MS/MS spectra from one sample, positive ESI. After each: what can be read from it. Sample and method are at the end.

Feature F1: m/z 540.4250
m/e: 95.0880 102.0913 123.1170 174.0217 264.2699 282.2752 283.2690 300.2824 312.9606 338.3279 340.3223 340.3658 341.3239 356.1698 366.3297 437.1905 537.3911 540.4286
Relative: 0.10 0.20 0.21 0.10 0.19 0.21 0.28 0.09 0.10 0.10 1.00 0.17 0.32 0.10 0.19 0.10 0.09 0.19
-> Ion formula probably C31H58NO6+. This scan alone may not settle the call. Estimated probability 0.83. Elutes at 7.8 min.

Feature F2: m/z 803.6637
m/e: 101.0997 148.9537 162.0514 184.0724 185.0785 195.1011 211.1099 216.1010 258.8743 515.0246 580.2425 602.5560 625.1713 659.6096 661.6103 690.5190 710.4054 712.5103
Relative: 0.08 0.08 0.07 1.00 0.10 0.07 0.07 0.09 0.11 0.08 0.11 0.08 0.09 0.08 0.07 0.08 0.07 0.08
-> Ion formula probably C45H92N2O7P+. Elutes at 7.9 min.

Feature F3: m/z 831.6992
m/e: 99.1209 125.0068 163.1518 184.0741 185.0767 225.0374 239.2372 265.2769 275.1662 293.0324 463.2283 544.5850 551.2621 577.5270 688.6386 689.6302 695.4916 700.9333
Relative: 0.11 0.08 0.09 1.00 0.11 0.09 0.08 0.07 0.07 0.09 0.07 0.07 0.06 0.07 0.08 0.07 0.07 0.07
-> Ion formula probably C47H96N2O7P+. This scan alone may not settle the call. Estimated probability 0.73. Elutes at 7.7 min.

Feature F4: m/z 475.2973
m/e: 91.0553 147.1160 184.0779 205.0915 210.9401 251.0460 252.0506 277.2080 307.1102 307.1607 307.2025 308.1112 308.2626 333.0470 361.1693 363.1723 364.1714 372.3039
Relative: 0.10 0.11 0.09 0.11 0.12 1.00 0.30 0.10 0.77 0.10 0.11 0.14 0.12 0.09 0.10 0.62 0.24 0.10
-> Fragment formulas: 307.1102 C16H20O4P+, 251.0460 C12H12O4P+. Ion formula probably C28H44O4P+. Class: Organic phosphoric acids and derivatives. Estimated probability 0.81. Elutes at 8.2 min.
Possible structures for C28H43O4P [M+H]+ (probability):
CC(C)(C)CC(C)(C)c1ccc(OP(=O)(O)Oc2ccc(C(C)(C)CC(C)(C)C)cc2)cc1 (0.20)
bis(4-tert-butylphenyl) 2-ethylhexyl phosphate, CCCCC(CC)COP(=O)(Oc1ccc(C(C)(C)C)cc1)Oc1ccc(C(C)(C)C)cc1 (0.06)
bis(2,4-ditert-butylphenyl) hydrogen phosphate, CC(C)(C)c1ccc(OP(=O)(O)Oc2ccc(C(C)(C)C)cc2C(C)(C)C)c(C(C)(C)C)c1 (0.03)
none of these (0.71)

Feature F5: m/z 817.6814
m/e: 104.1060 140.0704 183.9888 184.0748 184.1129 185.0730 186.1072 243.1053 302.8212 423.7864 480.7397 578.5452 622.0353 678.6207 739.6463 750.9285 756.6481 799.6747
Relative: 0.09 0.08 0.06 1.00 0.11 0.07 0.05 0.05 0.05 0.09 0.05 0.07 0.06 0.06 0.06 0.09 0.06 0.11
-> Mass differences fit H2O to 799.6747. Ion formula probably C46H94N2O7P+. Estimated probability 0.74. Elutes at 7.7 min.

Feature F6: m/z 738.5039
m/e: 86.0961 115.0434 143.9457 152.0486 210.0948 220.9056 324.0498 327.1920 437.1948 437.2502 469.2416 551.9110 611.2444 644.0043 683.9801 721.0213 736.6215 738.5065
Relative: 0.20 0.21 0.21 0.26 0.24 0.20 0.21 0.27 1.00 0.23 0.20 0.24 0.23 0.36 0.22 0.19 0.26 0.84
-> Ion formula probably C41H73NO8P+. This scan alone may not settle the call. Elutes at 6.1 min.

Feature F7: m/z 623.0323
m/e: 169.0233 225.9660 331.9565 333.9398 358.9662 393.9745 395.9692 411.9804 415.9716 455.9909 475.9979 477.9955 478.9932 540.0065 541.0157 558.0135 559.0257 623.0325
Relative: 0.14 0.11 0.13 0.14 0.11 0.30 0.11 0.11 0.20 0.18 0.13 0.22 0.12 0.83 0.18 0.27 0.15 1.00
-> Fragments with one fitting formula: 169.0233 C6H5N2O4+. Elutes at 5.3 min.

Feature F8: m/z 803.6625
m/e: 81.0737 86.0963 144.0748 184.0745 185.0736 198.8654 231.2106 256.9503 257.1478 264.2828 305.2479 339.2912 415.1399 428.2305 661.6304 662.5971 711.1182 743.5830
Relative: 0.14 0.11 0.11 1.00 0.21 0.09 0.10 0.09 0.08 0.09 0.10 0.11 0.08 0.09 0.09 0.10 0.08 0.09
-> Ion formula probably C45H92N2O7P+. Elutes at 8.1 min.

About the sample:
Organism listed for the study: Homo sapiens
Instrument: maXis
Study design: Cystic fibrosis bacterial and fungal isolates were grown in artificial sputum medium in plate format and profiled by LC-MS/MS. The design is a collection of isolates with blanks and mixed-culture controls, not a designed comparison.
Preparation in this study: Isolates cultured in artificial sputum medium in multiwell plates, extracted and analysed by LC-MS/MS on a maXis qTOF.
Medium: artificial sputum medium
Material: culture
Project: CF Strains ASM Media
